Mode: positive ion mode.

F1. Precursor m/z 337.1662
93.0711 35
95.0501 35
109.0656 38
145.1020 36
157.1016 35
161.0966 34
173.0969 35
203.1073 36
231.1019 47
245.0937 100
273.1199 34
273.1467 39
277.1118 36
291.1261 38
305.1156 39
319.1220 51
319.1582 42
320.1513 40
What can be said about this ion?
C18H25O6+; most likely C18H24O6 as [M+H]+. No structure assigned. Eluted at 5.3 min.
Fragment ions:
- 93.0711 = C7H9+
- 95.0501 = C6H7O+
- 109.0656 = C7H9O+
- 145.1020 = C11H13+
- 157.1016 = C12H13+
- 161.0966 = C11H13O+
- 173.0969 = C12H13O+
- 203.1073 = C13H15O2+
- 231.1019 = C14H15O3+
- 291.1261 = C16H19O5+

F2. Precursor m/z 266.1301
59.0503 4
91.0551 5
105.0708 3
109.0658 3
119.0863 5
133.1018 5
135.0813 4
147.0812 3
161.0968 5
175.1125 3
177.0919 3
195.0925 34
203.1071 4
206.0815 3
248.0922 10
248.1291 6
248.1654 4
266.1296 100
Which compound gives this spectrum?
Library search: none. Tentative formulas, best first: C16H16N3O+ 0.56. Top candidate: [M+H]+ of C16H15N3O. Assuming C16H16N3O+: fragments: 195.0925 C13H11N2+, 161.0968 C11H13O+, 147.0812 C10H11O+, 119.0863 C9H11+, 109.0658 C7H9O+, 105.0708 C8H9+, 91.0551 C7H7+, 59.0503 C3H7O+. Eluted at 4.9 min.

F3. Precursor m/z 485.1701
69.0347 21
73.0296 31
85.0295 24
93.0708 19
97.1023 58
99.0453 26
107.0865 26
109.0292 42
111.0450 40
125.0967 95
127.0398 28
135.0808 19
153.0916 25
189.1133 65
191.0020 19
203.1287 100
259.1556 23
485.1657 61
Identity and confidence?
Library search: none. No confident formula. Fragments with one fitting formula: 127.0398 C6H7O3+, 111.0450 C6H7O2+, 109.0292 C6H5O2+, 107.0865 C8H11+, 99.0453 C5H7O2+, 97.1023 C7H13+, 93.0708 C7H9+, 85.0295 C4H5O2+, 73.0296 C3H5O2+, 69.0347 C4H5O+. Eluted at 5.1 min.

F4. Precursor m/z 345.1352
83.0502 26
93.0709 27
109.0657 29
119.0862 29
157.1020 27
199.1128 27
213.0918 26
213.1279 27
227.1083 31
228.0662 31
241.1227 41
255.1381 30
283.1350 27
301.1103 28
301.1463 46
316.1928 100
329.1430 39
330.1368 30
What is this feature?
Tentative composition C19H21O6+. Eluted at 5.1 min.
Fragment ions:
- 83.0502 = C5H7O+
- 93.0709 = C7H9+
- 109.0657 = C7H9O+
- 119.0862 = C9H11+
- 157.1020 = C12H13+
- 199.1128 = C14H15O+
- 213.0918 = C14H13O2+
- 213.1279 = C15H17O+
- 227.1083 = C15H15O2+
- 241.1227 = C16H17O2+
- 283.1350 = C18H19O3+
- 301.1103 = C17H17O5+
- 301.1463 = C18H21O4+

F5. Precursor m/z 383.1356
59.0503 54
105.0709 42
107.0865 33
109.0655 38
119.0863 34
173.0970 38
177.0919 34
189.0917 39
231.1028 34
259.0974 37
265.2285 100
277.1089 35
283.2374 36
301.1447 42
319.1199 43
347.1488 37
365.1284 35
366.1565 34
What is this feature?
C18H23O9+; most likely C18H22O9 as [M+H]+. No structure assigned. Eluted at 5.2 min.
Fragment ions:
- 59.0503 = C3H7O+
- 105.0709 = C8H9+
- 107.0865 = C8H11+
- 109.0655 = C7H9O+
- 119.0863 = C9H11+
- 173.0970 = C12H13O+
- 177.0919 = C11H13O2+
- 189.0917 = C12H13O2+
- 231.1028 = C14H15O3+
- 259.0974 = C15H15O4+
- 277.1089 = C15H17O5+
- 319.1199 = C17H19O6+

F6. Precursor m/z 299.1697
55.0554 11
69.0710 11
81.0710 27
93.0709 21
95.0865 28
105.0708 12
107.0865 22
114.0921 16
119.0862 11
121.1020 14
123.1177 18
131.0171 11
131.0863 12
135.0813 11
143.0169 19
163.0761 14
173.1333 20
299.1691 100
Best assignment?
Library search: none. No confident formula. Fragments with one fitting formula: 123.1177 C9H15+, 119.0862 C9H11+, 114.0921 C6H12NO+, 107.0865 C8H11+, 105.0708 C8H9+, 95.0865 C7H11+, 93.0709 C7H9+, 81.0710 C6H9+, 69.0710 C5H9+, 55.0554 C4H7+. Eluted at 4.9 min.

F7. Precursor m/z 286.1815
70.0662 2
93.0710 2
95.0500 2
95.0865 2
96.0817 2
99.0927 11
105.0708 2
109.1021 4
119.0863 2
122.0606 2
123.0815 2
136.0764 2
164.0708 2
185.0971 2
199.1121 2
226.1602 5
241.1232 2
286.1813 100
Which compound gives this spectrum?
Ion formula C18H24NO2+; adduct and structure open. A better scan would help confirm this. Eluted at 5.2 min.
Fragment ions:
- 70.0662 = C4H8N+
- 93.0710 = C7H9+
- 95.0500 = C6H7O+
- 95.0865 = C7H11+
- 96.0817 = C6H10N+
- 105.0708 = C8H9+
- 109.1021 = C8H13+
- 119.0863 = C9H11+
- 122.0606 = C7H8NO+
- 136.0764 = C8H10NO+
- 164.0708 = C9H10NO2+
- 185.0971 = C13H13O+
- 199.1121 = C14H15O+
- 226.1602 = C16H20N+
- 241.1232 = C16H17O2+
- 286.1813 = precursor

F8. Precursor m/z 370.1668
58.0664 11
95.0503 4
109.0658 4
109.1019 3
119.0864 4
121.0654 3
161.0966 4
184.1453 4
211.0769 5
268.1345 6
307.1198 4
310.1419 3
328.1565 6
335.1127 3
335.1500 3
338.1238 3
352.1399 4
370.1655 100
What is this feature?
[M+H]+ of C21H23NO5; probably Diacetylmorphine (Heroin), CC(=O)Oc1ccc2c3c1OC1C(OC(C)=O)C=CC4C(C2)N(C)CCC341 or a near isomer. Eluted at 5.0 min.
Fragment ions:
- 58.0664 = C3H8N+
- 95.0503 = C6H7O+
- 109.0658 = C7H9O+
- 109.1019 = C8H13+
- 119.0864 = C9H11+
- 121.0654 = C8H9O+
- 161.0966 = C11H13O+
- 211.0769 = C14H11O2+
- 268.1345 = C17H18NO2+
- 328.1565 = C19H22NO4+
- 370.1655 = precursor
Ranked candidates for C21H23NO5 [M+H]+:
- Diacetylmorphine (Heroin), CC(=O)Oc1ccc2c3c1OC1C(OC(C)=O)C=CC4C(C2)N(C)CCC341, p=12%
- none of these, p=88%

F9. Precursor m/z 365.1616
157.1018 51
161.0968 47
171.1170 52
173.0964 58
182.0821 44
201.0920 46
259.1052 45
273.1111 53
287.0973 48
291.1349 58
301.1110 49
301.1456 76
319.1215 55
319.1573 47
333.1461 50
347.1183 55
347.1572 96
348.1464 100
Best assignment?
C19H25O7+; most likely C19H24O7 as [M+H]+. No structure assigned. Eluted at 5.1 min.
Fragment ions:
- 157.1018 = C12H13+
- 161.0968 = C11H13O+
- 171.1170 = C13H15+
- 173.0964 = C12H13O+
- 201.0920 = C13H13O2+
- 301.1456 = C18H21O4+
- 319.1573 = C18H23O5+

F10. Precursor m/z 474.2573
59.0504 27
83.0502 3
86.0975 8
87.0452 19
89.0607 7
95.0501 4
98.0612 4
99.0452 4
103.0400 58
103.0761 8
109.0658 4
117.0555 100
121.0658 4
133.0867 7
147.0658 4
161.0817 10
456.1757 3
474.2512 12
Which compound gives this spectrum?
Tentatively COC(=O)COCCOCCOCCOCCOCCOCCOCCOCC(=O)O (C19H36O12, [M+NH4]+). A better scan would help confirm this. Eluted at 4.9 min.
Fragment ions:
- 59.0504 = C3H7O+
- 87.0452 = C4H7O2+
- 89.0607 = C4H9O2+
- 95.0501 = C6H7O+
- 103.0400 = C4H7O3+
- 103.0761 = C5H11O2+
- 117.0555 = C5H9O3+
- 147.0658 = C6H11O4+
- 161.0817 = C7H13O4+
Ranked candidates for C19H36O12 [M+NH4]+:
- COC(=O)COCCOCCOCCOCCOCCOCCOCCOCC(=O)O, p=50%
- none of these, p=50%

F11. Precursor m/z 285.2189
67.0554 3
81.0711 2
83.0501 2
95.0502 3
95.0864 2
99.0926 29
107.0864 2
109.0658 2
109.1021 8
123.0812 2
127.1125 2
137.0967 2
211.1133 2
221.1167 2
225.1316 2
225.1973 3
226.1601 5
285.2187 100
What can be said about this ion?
Tentative composition C15H29N2O3+. Eluted at 5.1 min.
Fragment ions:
- 67.0554 = C5H7+
- 81.0711 = C6H9+
- 83.0501 = C5H7O+
- 95.0502 = C6H7O+
- 95.0864 = C7H11+
- 99.0926 = C5H11N2+
- 107.0864 = C8H11+
- 109.0658 = C7H9O+
- 109.1021 = C8H13+
- 127.1125 = C8H15O+
- 137.0967 = C9H13O+
- 225.1973 = C13H25N2O+
- 285.2187 = precursor

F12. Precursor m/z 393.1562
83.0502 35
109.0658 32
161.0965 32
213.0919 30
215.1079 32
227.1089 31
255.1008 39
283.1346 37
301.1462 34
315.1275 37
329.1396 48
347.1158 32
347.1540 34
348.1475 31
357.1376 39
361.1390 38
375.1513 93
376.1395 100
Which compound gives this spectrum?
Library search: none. No confident formula. Precursor loses C2H6O to 347.1158, CH2O2 + H2O to 329.1396, C6H12O6 to 213.0919. Fragments with one fitting formula: 109.0658 C7H9O+, 83.0502 C5H7O+. Eluted at 4.9 min.

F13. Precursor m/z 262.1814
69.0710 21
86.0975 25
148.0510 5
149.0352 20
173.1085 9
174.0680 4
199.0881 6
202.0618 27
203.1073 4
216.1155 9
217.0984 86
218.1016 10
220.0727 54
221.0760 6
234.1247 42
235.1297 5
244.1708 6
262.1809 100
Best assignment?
Tentative composition C16H24NO2+. Eluted at 5.2 min.

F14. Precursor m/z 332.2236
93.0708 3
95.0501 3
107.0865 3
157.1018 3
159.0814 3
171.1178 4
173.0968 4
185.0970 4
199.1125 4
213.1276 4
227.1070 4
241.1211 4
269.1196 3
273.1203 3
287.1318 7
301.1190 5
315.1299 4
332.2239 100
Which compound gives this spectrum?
Tentative composition C20H30NO3+. Eluted at 4.9 min.
Fragment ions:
- 93.0708 = C7H9+
- 95.0501 = C6H7O+
- 107.0865 = C8H11+
- 157.1018 = C12H13+
- 159.0814 = C11H11O+
- 171.1178 = C13H15+
- 173.0968 = C12H13O+
- 185.0970 = C13H13O+
- 199.1125 = C14H15O+
- 213.1276 = C15H17O+
- 332.2239 = precursor

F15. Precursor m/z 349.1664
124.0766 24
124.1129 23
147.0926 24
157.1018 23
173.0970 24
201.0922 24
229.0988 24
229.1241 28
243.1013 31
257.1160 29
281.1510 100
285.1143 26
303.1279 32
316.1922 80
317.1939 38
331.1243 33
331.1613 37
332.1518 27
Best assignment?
C19H25O6+; most likely C19H24O6 as [M+H]+. No structure assigned. Eluted at 5.1 min.

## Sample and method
Listed for the study as a whole: Synechococcus, environmental samples
Instrument: Q Exactive
Run details: method: Pos mode, MS2
Title: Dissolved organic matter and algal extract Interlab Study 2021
